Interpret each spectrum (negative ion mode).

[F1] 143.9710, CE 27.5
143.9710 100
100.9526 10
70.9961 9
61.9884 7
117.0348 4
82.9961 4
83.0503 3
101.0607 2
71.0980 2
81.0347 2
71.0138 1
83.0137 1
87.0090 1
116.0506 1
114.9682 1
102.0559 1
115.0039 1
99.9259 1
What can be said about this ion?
Unknown.

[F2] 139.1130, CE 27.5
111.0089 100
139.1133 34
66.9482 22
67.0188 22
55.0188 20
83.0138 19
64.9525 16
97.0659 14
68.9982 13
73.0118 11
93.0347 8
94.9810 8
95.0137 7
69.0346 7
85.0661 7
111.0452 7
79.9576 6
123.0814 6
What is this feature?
Ion formula probably C9H15O-.

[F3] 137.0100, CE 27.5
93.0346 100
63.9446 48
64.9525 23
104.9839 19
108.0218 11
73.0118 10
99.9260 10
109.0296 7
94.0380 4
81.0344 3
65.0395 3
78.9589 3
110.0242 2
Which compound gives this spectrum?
Ion C4H9OS2-, likely [M-H]- of C4H10OS2; structure open.

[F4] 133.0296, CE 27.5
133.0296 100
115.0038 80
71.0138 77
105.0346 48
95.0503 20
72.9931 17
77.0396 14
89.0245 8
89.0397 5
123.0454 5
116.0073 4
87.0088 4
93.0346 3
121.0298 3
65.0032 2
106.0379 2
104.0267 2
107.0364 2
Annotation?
The ion is C8H5O2-.

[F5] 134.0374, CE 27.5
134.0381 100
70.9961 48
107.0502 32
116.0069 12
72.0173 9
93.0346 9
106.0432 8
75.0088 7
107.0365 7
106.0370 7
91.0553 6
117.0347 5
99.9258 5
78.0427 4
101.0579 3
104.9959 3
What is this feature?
Neutral losses: CO to 106.0432. By mass alone: 93.0346 C6H5O-.

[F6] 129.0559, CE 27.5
129.0558 100 C6H9O3- (precursor)
88.0404 60
85.0296 37 C4H5O2- (loss of C2H4O)
59.0139 30 C2H3O2- (loss of C4H6O)
67.0190 30 C4H3O- (loss of C2H6O2)
71.0138 29 C3H3O2- (loss of C3H6O)
55.0186 24 C3H3O- (loss of C3H6O2)
66.9161 23
85.0657 23 C5H9O- (loss of CO2)
86.9977 21
What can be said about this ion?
The ion is C6H9O3-.

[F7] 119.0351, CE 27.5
119.0351 100 C4H7O4- (precursor)
73.0295 96 C3H5O2- (loss of CH2O2)
71.0139 83 C3H3O2- (loss of CH4O2)
59.0139 25 C2H3O2- (loss of C2H4O2)
87.0087 19 C3H3O3- (loss of CH4O)
75.0336 18
72.9932 16 C2HO3- (loss of C2H6O)
101.0246 9 C4H5O3- (loss of H2O)
55.0187 7 C3H3O- (loss of CH2O2 + H2O)
89.0243 6 C3H5O3- (loss of CH2O)
74.0328 6
99.0087 4
50.0774 3
What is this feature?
Ion formula probably C4H7O4-. The call may need more than this one scan.

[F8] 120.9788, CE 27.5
79.9396 100
94.0298 22
120.9789 10 C3H5OS2- (precursor)
73.0118 5 C3H5S- (loss of OS)
66.0349 3
93.0346 3
64.9524 3
63.9624 2
108.0217 2
89.0068 2
Best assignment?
Ion C3H5OS2-, likely [M-H]- of C3H6OS2; structure open.
Chance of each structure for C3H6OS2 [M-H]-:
  Allylthiosulfinsaure, C=CCS(O)=S 0.19
  Ethyl xanthic acid, CCOC(=S)S 0.04
  other 0.77

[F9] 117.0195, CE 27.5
73.0295 100 C3H5O2- (loss of CO2)
117.0194 13 C4H5O4- (precursor)
99.0088 8 C4H3O3- (loss of H2O)
74.0328 4
99.9258 3
Which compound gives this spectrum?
[M-H]- of C4H6O4, probably Succinic acid, O=C(O)CCC(=O)O.
Chance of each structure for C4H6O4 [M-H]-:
  Succinic acid, O=C(O)CCC(=O)O 0.73
  other 0.27

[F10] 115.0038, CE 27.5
71.0139 100 C3H3O2- (loss of CO2)
115.0040 9 C4H3O4- (precursor)
87.0089 4 C3H3O3- (loss of CO)
72.0174 2
Best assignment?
Tentatively Fumaric acid, O=C(O)C=CC(=O)O (C4H4O4, [M-H]-).
Chance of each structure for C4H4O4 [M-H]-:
  Fumaric acid, O=C(O)C=CC(=O)O 0.64
  2-formyl-3-hydroxyprop-2-enoic acid, O=CC(=CO)C(=O)O 0.03
  O=CC=C(O)C(=O)O (in silico) 0.03
  other 0.30

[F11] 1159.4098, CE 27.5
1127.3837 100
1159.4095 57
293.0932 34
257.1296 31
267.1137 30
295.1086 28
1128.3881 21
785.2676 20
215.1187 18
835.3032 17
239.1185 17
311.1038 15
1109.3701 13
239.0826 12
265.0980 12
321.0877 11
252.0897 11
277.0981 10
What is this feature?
Neutral losses: CH4O to 1127.3837, C12H20O10 to 835.3032.

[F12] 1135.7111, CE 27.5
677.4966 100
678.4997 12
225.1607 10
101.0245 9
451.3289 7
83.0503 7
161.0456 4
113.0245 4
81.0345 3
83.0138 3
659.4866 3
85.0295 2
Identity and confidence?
By mass alone: 101.0245 C4H5O3-, 83.0503 C5H7O-.

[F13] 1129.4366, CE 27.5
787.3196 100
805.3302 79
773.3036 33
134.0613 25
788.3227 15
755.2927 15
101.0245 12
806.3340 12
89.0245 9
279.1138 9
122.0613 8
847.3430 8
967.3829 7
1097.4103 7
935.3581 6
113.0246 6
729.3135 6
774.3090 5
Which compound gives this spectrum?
Neutral losses: C12H20O10 to 805.3302. By mass alone: 122.0613 C7H8NO-, 113.0246 C5H5O3-, 101.0245 C4H5O3-, 89.0245 C3H5O3-.

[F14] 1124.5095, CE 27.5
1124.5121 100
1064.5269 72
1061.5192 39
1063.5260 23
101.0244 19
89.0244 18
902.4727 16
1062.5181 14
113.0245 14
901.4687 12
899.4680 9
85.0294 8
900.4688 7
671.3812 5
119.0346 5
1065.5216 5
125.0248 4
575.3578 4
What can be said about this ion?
By mass alone: 125.0248 C6H5O3-, 113.0245 C5H5O3-, 101.0244 C4H5O3-, 89.0244 C3H5O3-, 85.0294 C4H5O2-.

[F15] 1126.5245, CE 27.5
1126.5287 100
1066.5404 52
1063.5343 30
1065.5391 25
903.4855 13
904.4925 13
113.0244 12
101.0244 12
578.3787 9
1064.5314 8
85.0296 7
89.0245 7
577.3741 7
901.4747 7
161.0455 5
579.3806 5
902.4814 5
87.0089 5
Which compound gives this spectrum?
By mass alone: 161.0455 C6H9O5-, 113.0244 C5H5O3-, 101.0244 C4H5O3-, 89.0245 C3H5O3-, 87.0089 C3H3O3-, 85.0296 C4H5O2-.

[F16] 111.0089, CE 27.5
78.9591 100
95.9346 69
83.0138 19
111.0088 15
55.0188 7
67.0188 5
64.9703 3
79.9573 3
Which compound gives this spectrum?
Ion C5H3O3-, likely [M-H]- of C5H4O3; structure open. Some main peaks are unassigned, so the spectrum may be mixed.

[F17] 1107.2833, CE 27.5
284.0325 100 C15H8O6-•
931.2510 100 C43H47O23-
255.0298 81
227.0350 41 C13H7O4-
1107.2832 32 C49H55O29- (precursor)
285.0396 21
932.2552 12
256.0360 8
160.0166 7
283.0247 6
151.0038 5
113.0245 5 C5H5O3-
175.0401 5 C10H7O3-
132.0217 4
85.0295 4
211.0399 3
755.2047 3
161.0246 2
Best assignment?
Ion C49H55O29-, likely [M-H]- of C49H56O29; structure open.

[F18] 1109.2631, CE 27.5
933.2310 100 C42H45O24-
284.0326 94 C15H8O6-•
255.0298 71
161.0245 57 C9H5O3-
1109.2625 50 C48H53O30- (precursor)
285.0400 47 C15H9O6-
227.0350 36 C13H7O4-
133.0296 33 C8H5O2-
934.2339 16
135.0454 12 C8H7O2-
771.1985 11 C33H39O21-
151.0038 8
256.0360 7
283.0249 6
179.0349 6 C9H7O4-
132.0217 6
229.0504 4 C13H9O4-
257.0458 4 C14H9O5-
Identity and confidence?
Ion C48H53O30-, likely [M-H]- of C48H54O30; structure open. Class: Flavonoids.

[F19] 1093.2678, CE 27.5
284.0325 100 C15H8O6-•
917.2354 93 C42H45O23-
255.0298 81
227.0349 42 C13H7O4-
285.0398 39
1093.2671 29 C48H53O29- (precursor)
918.2386 16
145.0295 13 C9H5O2-
117.0347 9 C8H5O-
256.0363 9
151.0037 6
771.1989 6 C33H39O21-
283.0248 5
257.0457 4 C14H9O5-
229.0498 4
85.0295 3
107.0139 3
113.0244 3
Identity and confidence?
Ion C48H53O29-, likely [M-H]- of C48H54O29; structure open.

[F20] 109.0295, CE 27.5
109.0296 100 C6H5O2- (precursor)
65.0397 74 C5H5- (loss of CO2)
67.0189 33 C4H3O- (loss of C2H2O)
64.4793 4
69.3644 3
81.4017 3
53.1152 3
Identity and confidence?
[M-H]- of C6H6O2; a weak lead is Resorcinol, Oc1cccc(O)c1 or something close to it.
Chance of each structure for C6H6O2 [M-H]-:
  Resorcinol, Oc1cccc(O)c1 0.30
  other 0.70

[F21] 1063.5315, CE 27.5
1063.5327 100 C51H83O23- (precursor)
901.4800 86 C45H73O18-
577.3744 62
113.0245 41 C5H5O3-
101.0245 40 C4H5O3-
673.3954 30 C38H57O10-
89.0245 25 C3H5O3-
85.0296 25 C4H5O2-
161.0456 20 C6H9O5-
87.0087 17 C3H3O3-
143.0351 12 C6H7O4-
902.4825 12
125.0245 11 C6H5O3-
179.0563 10 C6H11O6-
95.0138 9 C5H3O2-
97.0295 9 C5H5O2-
739.4255 9
119.0351 8 C4H7O4-
Which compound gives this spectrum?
Ion formula probably C51H83O23-.

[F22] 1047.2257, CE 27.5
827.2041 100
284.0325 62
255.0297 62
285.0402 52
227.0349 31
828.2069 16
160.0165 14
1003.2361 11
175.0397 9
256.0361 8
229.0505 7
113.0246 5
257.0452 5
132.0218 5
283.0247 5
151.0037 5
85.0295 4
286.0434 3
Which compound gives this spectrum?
Neutral losses: CO2 to 1003.2361. By mass alone: 113.0246 C5H5O3-.

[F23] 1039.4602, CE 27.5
549.2551 100
223.1339 60 C13H19O3-
101.0245 58 C4H5O3-
445.2076 56 C21H33O10-
161.0456 41 C6H9O5-
113.0245 31 C5H5O3-
73.0295 30 C3H5O2-
221.0666 29 C8H13O7-
89.0244 21 C3H5O3-
205.1233 17 C13H17O2-
387.2024 17 C19H31O8-
149.0456 17 C5H9O5-
85.0295 14 C4H5O2-
83.0138 14 C4H3O2-
119.0350 14 C4H7O4-
179.0560 11 C6H11O6-
165.0918 10 C10H13O2-
203.0558 10 C8H11O6-
Which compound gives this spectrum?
Ion formula probably C47H75O25-.

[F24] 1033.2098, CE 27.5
300.0275 100 C15H8O7-•
813.1882 79 C38H37O20-
271.0247 66
255.0298 30
301.0343 24
989.2200 17 C44H45O26- (loss of CO2)
243.0298 13 C13H7O5-
814.1913 11
151.0038 11
178.9986 6
272.0303 6
299.0198 6
145.0296 5 C9H5O2-
107.0138 4
227.0350 3
990.2225 3
117.0346 2
254.0219 2
Best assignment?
Ion C45H45O28-, likely [M-H]- of C45H46O28; structure open.

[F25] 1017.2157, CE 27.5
797.1933 100 C38H37O19-
284.0326 56 C15H8O6-•
285.0402 51 C15H9O6-
255.0298 50
227.0349 29 C13H7O4-
145.0296 21 C9H5O2-
798.1974 17
973.2263 12 C44H45O25- (loss of CO2)
117.0347 11 C8H5O-
256.0359 8
229.0503 6 C13H9O4-
151.0036 5
257.0449 5
113.0245 4 C5H5O3-
85.0295 4
283.0250 3
286.0437 3
119.0502 3
What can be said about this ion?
Ion C45H45O27-, likely [M-H]- of C45H46O27; structure open.

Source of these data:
Study organism: Allium macrostemon
Acquired on: Q Exactive
Dataset: Reference metabolome of Allium macrostemon, several tissues, redundant spectra removed
